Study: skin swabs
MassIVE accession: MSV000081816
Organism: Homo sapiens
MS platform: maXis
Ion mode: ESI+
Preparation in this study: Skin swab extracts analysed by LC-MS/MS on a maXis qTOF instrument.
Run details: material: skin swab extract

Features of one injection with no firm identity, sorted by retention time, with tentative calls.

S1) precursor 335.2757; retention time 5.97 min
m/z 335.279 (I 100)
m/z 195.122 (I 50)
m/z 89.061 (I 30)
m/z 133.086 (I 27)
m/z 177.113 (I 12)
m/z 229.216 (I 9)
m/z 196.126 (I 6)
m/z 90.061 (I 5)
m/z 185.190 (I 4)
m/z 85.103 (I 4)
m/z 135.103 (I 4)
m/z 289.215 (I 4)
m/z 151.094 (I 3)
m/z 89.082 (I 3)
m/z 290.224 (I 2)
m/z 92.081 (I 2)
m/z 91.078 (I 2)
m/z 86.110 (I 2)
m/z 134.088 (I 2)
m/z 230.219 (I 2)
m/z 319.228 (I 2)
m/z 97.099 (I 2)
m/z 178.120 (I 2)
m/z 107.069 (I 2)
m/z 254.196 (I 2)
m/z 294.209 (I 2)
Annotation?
[M+H]+ of C18H38O5; a weak lead is 2-[2-[2-(2-decoxyethoxy)ethoxy]ethoxy]ethanol, CCCCCCCCCCOCCOCCOCCOCCO or something close to it. Class: Organooxygen compounds. (p = 0.53).
Annotated peaks: 151.094 C6H15O4+; 185.190 C12H25O+; 195.122 C8H19O5+; 229.216 C14H29O2+; 335.279 C18H39O5+ precursor
Ranked candidates for C18H38O5 [M+H]+: 2-[2-[2-(2-decoxyethoxy)ethoxy]ethoxy]ethanol, CCCCCCCCCCOCCOCCOCCOCCO: 0.53; 2-[2-[2-[2-(3-methylnonoxy)ethoxy]ethoxy]ethoxy]ethanol, CCCCCCC(C)CCOCCOCCOCCOCCO: 0.06; 2-[2-[2-[2-(2-methylnonoxy)ethoxy]ethoxy]ethoxy]ethanol, CCCCCCCC(C)COCCOCCOCCOCCO: 0.03; other: 0.38

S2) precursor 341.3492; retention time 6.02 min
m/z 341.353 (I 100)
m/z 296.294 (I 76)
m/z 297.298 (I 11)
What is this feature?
[M+H]+ of C21H44N2O; probably N-[3-(dimethylamino)propyl]hexadecanamide, CCCCCCCCCCCCCCCC(=O)NCCCN(C)C or a near isomer. Class: Fatty Acyls. (p = 0.74).
Annotated peaks: 296.294 C19H38NO+ loss of C2H7N; 341.353 C21H45N2O+ precursor
Ranked candidates for C21H44N2O [M+H]+: N-[3-(dimethylamino)propyl]hexadecanamide, CCCCCCCCCCCCCCCC(=O)NCCCN(C)C: 0.74; other: 0.26

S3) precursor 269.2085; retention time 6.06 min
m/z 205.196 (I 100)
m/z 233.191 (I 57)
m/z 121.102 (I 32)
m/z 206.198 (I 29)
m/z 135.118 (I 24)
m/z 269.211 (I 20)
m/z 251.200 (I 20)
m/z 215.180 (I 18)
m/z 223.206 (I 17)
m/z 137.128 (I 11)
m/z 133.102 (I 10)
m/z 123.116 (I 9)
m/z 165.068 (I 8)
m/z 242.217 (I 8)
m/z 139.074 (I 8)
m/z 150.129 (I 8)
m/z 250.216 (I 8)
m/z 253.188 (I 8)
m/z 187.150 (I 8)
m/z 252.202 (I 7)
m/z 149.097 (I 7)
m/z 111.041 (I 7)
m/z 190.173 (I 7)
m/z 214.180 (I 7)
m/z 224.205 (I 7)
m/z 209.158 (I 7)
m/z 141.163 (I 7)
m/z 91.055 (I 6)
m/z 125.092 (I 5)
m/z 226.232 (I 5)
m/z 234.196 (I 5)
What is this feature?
Best ion formula, uncertain: C16H29O3+. (p = 0.86).
Annotated peaks: 91.055 C7H7+; 121.102 C9H13+; 123.116 C9H15+; 133.102 C10H13+; 135.118 C10H15+; 139.074 C8H11O2+; 141.163 C10H21+; 187.150 C14H19+ loss of C2H10O3; 205.196 C15H25+ loss of CH2O2 + H2O; 215.180 C16H23+ loss of 3 H2O; 223.206 C15H27O+ loss of CH2O2; 233.191 C16H25O+ loss of 2 H2O; 251.200 C16H27O2+ loss of H2O; 269.211 C16H29O3+ precursor

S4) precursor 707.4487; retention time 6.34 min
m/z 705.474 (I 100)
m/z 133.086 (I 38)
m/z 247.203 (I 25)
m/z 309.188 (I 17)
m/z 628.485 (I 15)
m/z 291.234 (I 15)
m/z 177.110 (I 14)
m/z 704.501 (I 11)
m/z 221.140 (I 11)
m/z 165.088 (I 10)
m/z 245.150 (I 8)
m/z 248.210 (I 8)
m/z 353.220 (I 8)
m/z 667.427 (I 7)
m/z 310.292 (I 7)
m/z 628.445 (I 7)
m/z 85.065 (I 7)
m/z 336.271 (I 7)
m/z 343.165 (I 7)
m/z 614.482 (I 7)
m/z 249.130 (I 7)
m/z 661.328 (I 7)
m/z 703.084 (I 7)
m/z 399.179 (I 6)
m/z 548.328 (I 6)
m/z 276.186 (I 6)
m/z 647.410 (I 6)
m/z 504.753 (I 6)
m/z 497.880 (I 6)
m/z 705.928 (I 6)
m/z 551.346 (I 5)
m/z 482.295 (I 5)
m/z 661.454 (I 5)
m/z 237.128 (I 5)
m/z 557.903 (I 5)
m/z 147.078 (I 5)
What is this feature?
Best ion formula, uncertain: C34H68NaO13+. Another ion of the same compound would help confirm this.

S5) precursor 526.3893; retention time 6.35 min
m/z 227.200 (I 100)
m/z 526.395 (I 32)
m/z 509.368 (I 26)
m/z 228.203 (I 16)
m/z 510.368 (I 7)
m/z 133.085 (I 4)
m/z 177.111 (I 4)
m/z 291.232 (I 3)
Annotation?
[M+NH4]+ of C26H52O9; probably CCCCCCCCCCCC(=O)OCCOCCOCCOCCOCCOCCOCCO or a near isomer. (p = 0.72).
Annotated peaks: 133.085 C6H13O3+; 227.200 C14H27O2+; 509.368 C26H53O9+ loss of NH3; 526.395 C26H56NO9+ precursor
Ranked candidates for C26H52O9 [M+NH4]+: CCCCCCCCCCCC(=O)OCCOCCOCCOCCOCCOCCOCCO: 0.72; other: 0.28

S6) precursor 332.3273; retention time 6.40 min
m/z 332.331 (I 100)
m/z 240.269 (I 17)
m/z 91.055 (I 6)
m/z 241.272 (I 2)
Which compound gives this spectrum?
[M]+ of C23H42N; probably Benzyl-dimethyl-tetradecylammonium, CCCCCCCCCCCCCC[N+](C)(C)Cc1ccccc1 or a near isomer. Class: Benzene and substituted derivatives. This scan alone may not settle the call. (p = 0.89).
Annotated peaks: 91.055 C7H7+; 240.269 C16H34N+ loss of C7H8; 332.331 C23H42N+ precursor
Ranked candidates for C23H42N [M]+: Benzyl-dimethyl-tetradecylammonium, CCCCCCCCCCCCCC[N+](C)(C)Cc1ccccc1: 0.89; other: 0.11

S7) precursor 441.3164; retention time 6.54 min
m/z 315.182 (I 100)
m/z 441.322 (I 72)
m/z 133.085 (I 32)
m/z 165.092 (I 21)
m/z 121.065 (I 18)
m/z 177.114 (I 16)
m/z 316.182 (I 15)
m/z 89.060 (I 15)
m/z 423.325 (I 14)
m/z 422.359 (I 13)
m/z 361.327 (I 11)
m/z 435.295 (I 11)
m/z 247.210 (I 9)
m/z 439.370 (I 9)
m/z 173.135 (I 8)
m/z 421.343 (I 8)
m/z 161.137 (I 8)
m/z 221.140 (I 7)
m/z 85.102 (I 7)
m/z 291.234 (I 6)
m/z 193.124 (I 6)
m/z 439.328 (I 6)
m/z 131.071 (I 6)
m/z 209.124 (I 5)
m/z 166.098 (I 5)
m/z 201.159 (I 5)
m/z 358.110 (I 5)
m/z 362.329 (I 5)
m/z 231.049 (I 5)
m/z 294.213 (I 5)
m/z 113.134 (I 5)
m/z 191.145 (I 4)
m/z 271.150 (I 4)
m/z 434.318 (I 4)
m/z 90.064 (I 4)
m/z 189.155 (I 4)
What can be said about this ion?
C25H45O6+; most likely C25H44O6 as [M+H]+. No structure assigned. Class: Benzene and substituted derivatives. This scan alone may not settle the call. (p = 0.88).
Annotated peaks: 85.102 C6H13+; 113.134 C8H17+; 121.065 C8H9O+; 131.071 C6H11O3+; 165.092 C10H13O2+; 193.124 C12H17O2+; 291.234 C19H31O2+; 315.182 C16H27O6+; 441.322 C25H45O6+ precursor
Ranked candidates for C25H44O6 [M+H]+: CCCCCCC(C)(C)c1ccc(OCCOCCOCCOCCOCCO)cc1: 0.28; CCCCCCCCCc1ccc(OCCOCCOCCOCCOCCO)cc1: 0.15; other: 0.57

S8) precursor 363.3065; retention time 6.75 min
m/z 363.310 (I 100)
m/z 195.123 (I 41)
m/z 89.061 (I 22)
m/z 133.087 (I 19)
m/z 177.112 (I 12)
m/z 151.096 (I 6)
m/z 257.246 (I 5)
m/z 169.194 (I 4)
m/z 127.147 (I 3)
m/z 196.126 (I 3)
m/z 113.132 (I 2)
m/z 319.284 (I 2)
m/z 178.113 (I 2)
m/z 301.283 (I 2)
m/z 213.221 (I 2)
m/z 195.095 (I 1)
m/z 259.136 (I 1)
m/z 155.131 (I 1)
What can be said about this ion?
[M+H]+ of C20H42O5; a weak lead is 3,6,9,12-Tetraoxatetracosan-1-ol, CCCCCCCCCCCCOCCOCCOCCOCCO or something close to it. Class: Organooxygen compounds. (p = 0.57).
Annotated peaks: 113.132 C8H17+; 127.147 C9H19+; 151.096 C6H15O4+; 169.194 C12H25+; 195.123 C8H19O5+; 213.221 C14H29O+; 257.246 C16H33O2+; 319.284 C18H39O4+ loss of C2H4O
Ranked candidates for C20H42O5 [M+H]+: 3,6,9,12-Tetraoxatetracosan-1-ol, CCCCCCCCCCCCOCCOCCOCCOCCO: 0.40; other: 0.60
